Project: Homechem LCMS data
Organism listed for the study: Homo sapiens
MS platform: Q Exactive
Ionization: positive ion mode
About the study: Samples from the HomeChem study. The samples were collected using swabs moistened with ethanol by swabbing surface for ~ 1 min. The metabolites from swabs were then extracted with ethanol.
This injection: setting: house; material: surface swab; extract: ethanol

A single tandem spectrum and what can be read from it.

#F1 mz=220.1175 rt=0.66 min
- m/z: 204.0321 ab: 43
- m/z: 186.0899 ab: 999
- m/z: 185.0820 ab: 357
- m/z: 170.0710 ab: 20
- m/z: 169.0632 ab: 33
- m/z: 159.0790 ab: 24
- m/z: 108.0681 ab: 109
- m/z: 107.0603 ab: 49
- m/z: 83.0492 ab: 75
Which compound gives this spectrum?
Best ion formula, uncertain: C9H18NO5+. A better scan would help confirm this.
